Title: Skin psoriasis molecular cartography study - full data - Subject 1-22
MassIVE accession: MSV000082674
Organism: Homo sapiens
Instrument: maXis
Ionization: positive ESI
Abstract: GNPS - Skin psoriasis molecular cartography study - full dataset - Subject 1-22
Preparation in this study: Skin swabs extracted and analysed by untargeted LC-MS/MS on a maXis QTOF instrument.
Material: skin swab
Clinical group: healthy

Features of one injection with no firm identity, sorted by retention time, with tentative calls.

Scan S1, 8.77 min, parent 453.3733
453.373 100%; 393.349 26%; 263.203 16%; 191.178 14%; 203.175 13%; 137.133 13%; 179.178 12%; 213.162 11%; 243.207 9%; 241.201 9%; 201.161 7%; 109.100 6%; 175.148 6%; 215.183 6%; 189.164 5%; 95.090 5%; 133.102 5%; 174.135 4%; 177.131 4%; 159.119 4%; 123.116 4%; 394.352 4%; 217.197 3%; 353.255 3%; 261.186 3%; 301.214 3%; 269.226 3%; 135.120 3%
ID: Ion C31H49O2+, likely [M+H]+ of C31H48O2; structure open.

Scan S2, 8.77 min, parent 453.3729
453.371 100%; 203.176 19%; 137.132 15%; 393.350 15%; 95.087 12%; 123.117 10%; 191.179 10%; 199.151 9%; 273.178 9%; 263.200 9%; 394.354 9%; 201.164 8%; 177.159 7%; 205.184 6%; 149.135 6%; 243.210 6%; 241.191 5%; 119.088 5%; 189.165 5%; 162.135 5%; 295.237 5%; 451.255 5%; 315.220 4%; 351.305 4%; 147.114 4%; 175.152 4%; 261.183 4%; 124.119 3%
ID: Composition C31H49O2+; not identified further.

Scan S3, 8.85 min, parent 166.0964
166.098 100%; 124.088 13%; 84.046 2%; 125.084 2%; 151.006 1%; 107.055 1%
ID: Ion formula probably C8H12N3O+. (p = 0.62).
Peaks: 166.098 C8H12N3O+ (precursor); 124.088 C6H10N3+ loss of C2H2O

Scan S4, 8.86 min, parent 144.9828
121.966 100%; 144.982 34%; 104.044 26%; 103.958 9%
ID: Likely inorganic or metal-containing ion. (p = 0.80)

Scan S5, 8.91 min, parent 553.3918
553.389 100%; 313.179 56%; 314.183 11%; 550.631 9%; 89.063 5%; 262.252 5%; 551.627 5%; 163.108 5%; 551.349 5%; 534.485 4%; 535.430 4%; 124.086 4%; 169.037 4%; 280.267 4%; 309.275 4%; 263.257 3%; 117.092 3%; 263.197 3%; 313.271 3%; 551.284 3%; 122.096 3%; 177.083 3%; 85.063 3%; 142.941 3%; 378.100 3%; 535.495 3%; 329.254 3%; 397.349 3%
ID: [M+Na]+ of C30H58O5S; a weak lead is CCCCCCCCCCCCOC(=O)CCSCCC(=O)OCCCCCCC(O)CCCCC or something close to it. Another ion of the same compound would help confirm this. (p = 0.66).
Peaks: 553.389 C30H58NaO5S+ (precursor); 313.179 C15H30NaO3S+; 309.275 C18H38NaO2+; 263.197 C15H28NaO2+; 163.108 C9H16NaO+; 142.941 C2NaO4S+; 117.092 C6H13O2+

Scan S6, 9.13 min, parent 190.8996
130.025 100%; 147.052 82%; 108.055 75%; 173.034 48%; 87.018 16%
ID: Ion formula probably C3HClNaO2S2+.

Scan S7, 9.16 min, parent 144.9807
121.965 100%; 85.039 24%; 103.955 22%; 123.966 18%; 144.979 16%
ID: Ion formula probably C2H7ClO3P+. This scan alone may not settle the call. Some main peaks are unassigned, so the spectrum may be mixed.

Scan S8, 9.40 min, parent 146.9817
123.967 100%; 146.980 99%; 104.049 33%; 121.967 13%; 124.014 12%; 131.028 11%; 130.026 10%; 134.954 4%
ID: Likely inorganic or metal-containing ion. (p = 0.80)

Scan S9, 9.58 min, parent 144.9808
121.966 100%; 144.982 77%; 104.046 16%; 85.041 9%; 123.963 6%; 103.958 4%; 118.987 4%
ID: Ion formula probably C2H7ClO3P+. This scan alone may not settle the call. Some main peaks are unassigned, so the spectrum may be mixed.

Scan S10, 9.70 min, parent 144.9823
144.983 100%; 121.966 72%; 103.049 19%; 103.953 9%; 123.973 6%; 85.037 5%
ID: Ion formula probably C5H2N2NaS+. This scan alone may not settle the call.
